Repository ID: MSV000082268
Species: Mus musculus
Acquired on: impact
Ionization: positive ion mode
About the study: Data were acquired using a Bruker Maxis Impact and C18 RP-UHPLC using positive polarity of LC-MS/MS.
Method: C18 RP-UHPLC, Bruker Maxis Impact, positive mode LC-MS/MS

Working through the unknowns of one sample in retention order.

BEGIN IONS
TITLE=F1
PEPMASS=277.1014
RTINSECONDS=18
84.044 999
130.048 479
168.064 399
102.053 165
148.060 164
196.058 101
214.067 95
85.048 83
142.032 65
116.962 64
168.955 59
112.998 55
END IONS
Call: Likely .gamma.-Glutamyl-L-glutamic Acid, NC(CCC(=O)NC(CCC(=O)O)C(=O)O)C(=O)O (C10H16N2O7, [M+H]+). Class: Carboxylic acids and derivatives.
Peaks:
m/z 84.044 C4H6NO+ (C6H11NO6 lost)
m/z 102.053 C4H8NO2+ (C6H9NO5 lost)
m/z 112.998 C3HN2O3+ (C7H16O4 lost)
m/z 130.048 C5H8NO3+ (C5H9NO4 lost)
m/z 142.032 C2H8NO6+ (C8H9NO lost)
m/z 148.060 C5H10NO4+ (C5H7NO3 lost)
m/z 168.064 C8H10NO3+ (C2H7NO4 lost)
m/z 196.058 C9H10NO4+ (CH7NO3 lost)
m/z 214.067 C9H12NO5+ (CH5NO2 lost)
Candidates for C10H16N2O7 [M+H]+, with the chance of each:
.gamma.-Glutamyl-L-glutamic Acid, NC(CCC(=O)NC(CCC(=O)O)C(=O)O)C(=O)O: 81%
Glu-glu, NC(CCC(=O)O)C(=O)NC(CCC(=O)O)C(=O)O: 5%
none of these: 14%

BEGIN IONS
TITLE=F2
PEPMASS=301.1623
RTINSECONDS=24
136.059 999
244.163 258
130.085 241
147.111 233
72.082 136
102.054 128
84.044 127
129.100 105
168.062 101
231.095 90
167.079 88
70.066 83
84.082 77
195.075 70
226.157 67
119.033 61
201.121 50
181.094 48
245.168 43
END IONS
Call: Fragments with one fitting formula: 102.054 C4H8NO2+, 84.082 C5H10N+, 72.082 C4H10N+, 70.066 C4H8N+.

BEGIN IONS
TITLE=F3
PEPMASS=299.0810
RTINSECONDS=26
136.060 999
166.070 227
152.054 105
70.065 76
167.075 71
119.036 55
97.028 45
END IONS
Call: Candidate ion formulas, none certain: C11H15N4O4S+ (100% of fragment height). Fragments with one fitting formula: 70.065 C4H8N+.

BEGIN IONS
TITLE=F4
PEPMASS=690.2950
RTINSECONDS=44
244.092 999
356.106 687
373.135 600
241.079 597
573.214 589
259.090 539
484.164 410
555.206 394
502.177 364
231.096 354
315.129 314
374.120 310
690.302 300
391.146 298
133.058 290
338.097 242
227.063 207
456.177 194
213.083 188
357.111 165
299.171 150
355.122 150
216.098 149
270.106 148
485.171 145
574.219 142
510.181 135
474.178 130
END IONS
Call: No confident match or formula.

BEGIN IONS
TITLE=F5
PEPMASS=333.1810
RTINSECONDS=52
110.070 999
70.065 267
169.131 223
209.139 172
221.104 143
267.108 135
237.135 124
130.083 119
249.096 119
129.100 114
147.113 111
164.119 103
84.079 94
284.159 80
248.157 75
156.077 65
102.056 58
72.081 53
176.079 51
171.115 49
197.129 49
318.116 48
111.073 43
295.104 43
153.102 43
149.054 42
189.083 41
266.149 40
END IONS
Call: Candidate ion formulas, none certain: C18H25N2O4+ (96% of fragment height). Fragments with one fitting formula: 102.056 C4H8NO2+, 84.079 C5H10N+, 72.081 C4H10N+, 70.065 C4H8N+.

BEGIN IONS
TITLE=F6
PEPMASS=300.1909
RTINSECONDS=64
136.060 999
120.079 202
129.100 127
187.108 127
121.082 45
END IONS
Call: C14H26N3O4+; most likely C14H25N3O4 as [M+H]+. No structure assigned. This scan alone may not settle the call.
Peaks:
m/z 120.079 C8H10N+ (C6H16N2O4 lost)
m/z 129.100 C6H13N2O+ (C8H13NO3 lost)
m/z 136.060 C4H10NO4+ (C10H16N2 lost)
m/z 187.108 C8H15N2O3+ (C6H11NO lost)

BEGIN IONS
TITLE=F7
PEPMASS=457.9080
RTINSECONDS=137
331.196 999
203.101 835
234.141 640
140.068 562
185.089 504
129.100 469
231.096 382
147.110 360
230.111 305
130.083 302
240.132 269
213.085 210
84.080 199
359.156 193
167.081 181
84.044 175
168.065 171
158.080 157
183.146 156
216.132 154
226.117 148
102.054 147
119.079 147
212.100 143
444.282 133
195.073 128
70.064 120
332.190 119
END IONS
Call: Fragments with one fitting formula: 119.079 C4H11N2O2+, 102.054 C4H8NO2+, 84.080 C5H10N+, 70.064 C4H8N+.

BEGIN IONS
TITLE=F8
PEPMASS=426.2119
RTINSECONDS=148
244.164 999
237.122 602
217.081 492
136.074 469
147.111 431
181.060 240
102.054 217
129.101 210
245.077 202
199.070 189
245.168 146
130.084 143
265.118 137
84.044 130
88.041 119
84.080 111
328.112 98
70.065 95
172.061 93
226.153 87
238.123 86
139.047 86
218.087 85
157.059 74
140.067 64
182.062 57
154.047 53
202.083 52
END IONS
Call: Fragments with one fitting formula: 102.054 C4H8NO2+, 84.080 C5H10N+, 70.065 C4H8N+.

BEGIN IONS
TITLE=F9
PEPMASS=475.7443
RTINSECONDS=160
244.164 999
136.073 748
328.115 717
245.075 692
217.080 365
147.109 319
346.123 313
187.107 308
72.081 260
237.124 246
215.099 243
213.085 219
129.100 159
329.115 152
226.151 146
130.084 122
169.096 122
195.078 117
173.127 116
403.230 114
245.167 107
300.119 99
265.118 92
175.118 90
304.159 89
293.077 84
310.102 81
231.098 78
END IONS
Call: Fragments with one fitting formula: 72.081 C4H10N+.

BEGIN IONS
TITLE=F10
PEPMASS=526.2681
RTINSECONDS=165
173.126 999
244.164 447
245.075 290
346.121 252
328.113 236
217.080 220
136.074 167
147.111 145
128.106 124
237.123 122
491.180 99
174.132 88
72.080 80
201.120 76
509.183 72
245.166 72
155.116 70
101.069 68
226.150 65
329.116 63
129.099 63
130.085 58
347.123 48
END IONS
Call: Fragments with one fitting formula: 101.069 C4H9N2O+, 72.080 C4H10N+.

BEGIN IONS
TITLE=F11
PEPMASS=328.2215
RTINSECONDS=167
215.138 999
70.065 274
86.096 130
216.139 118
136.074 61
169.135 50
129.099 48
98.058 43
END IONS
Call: Tentatively Ile-Pro-Val, CCC(C)C(N)C(=O)N1CCCC1C(=O)NC(C(=O)O)C(C)C or a related isomer (C16H29N3O4, [M+H]+).
Peaks:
m/z 70.065 C4H8N+
m/z 86.096 C5H12N+
m/z 98.058 C5H8NO+
m/z 136.074 C8H10NO+ (C8H20N2O3 lost)
m/z 215.138 C10H19N2O3+ (C6H11NO lost)
Candidates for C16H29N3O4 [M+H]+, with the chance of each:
Leu-Pro-Val, CC(C)CC(N)C(=O)N1CCCC1C(=O)NC(C(=O)O)C(C)C: 27%
Ile-Pro-Val, CCC(C)C(N)C(=O)N1CCCC1C(=O)NC(C(=O)O)C(C)C: 23%
none of these: 50%

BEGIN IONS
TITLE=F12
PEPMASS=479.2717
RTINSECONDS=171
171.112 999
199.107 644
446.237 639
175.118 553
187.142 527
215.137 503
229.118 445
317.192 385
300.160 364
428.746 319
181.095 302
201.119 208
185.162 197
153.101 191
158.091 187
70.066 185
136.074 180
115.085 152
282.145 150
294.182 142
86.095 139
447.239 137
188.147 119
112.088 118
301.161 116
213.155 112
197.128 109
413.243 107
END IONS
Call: Ion formula probably C20H39N4O9+. Another ion of the same compound would help confirm this.
Peaks:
m/z 70.066 C4H8N+
m/z 86.095 C5H12N+
m/z 115.085 C5H11N2O+
m/z 136.074 C8H10NO+
m/z 153.101 C8H13N2O+
m/z 158.091 C6H12N3O2+
m/z 171.112 C8H15N2O2+
m/z 175.118 C6H15N4O2+
m/z 181.095 C9H13N2O2+
m/z 185.162 C10H21N2O+
m/z 187.142 C9H19N2O2+
m/z 197.128 C10H17N2O2+
m/z 199.107 C9H15N2O3+
m/z 215.137 C10H19N2O3+
m/z 413.243 C17H37N2O9+ (C3H2N2 lost)

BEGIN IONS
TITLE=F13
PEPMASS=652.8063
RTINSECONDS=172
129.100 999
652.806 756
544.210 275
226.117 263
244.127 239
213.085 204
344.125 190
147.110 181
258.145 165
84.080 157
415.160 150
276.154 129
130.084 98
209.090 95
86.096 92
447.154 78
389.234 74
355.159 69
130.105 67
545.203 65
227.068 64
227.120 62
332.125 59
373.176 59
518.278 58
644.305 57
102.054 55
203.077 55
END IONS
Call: Fragments with one fitting formula: 102.054 C4H8NO2+, 86.096 C5H12N+, 84.080 C5H10N+.

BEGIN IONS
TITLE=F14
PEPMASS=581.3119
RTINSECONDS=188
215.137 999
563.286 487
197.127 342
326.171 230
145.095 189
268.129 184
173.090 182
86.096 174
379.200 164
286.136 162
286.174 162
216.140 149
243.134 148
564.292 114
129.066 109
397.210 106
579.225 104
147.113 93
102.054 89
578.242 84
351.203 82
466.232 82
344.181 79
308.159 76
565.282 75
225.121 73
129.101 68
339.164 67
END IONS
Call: Fragments with one fitting formula: 102.054 C4H8NO2+, 86.096 C5H12N+.

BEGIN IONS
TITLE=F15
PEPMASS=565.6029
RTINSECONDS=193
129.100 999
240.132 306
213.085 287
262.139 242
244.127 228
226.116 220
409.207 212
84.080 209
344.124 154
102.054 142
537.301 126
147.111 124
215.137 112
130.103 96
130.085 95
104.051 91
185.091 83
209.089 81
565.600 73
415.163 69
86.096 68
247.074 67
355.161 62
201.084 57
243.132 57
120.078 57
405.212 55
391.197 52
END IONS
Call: Fragments with one fitting formula: 102.054 C4H8NO2+, 86.096 C5H12N+, 84.080 C5H10N+.

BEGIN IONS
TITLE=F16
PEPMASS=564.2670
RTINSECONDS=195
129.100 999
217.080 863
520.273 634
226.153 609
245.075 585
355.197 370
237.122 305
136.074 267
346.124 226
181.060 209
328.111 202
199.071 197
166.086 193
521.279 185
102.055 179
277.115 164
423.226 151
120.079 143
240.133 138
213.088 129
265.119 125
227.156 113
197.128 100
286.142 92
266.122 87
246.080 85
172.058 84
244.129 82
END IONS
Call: Precursor loses CO2 to 520.273. Fragments with one fitting formula: 102.055 C4H8NO2+.

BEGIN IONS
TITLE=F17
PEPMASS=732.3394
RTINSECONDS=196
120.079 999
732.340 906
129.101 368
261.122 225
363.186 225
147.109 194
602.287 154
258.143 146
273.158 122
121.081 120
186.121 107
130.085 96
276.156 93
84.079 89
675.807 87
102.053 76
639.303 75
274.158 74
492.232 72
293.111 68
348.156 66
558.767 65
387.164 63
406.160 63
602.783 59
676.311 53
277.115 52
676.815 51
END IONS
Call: Fragments with one fitting formula: 102.053 C4H8NO2+, 84.079 C5H10N+.

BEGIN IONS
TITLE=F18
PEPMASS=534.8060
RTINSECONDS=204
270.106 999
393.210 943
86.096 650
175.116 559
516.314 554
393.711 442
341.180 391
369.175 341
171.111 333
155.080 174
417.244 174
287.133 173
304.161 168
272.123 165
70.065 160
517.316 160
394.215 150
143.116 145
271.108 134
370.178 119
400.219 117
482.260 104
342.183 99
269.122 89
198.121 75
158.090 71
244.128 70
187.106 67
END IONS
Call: Fragments with one fitting formula: 86.096 C5H12N+, 70.065 C4H8N+.

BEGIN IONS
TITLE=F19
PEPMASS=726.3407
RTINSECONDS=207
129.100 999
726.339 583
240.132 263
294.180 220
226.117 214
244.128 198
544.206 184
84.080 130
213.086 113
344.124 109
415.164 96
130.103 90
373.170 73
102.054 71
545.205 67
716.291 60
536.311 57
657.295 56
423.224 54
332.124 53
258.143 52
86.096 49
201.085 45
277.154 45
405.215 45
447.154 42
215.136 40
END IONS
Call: Ion formula probably C33H49N7NaO10+. Another ion of the same compound would help confirm this.
Peaks:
m/z 84.080 C5H10N+
m/z 86.096 C5H12N+
m/z 102.054 C4H8NO2+
m/z 129.100 C6H13N2O+
m/z 726.339 C33H49N7NaO10+ (precursor)
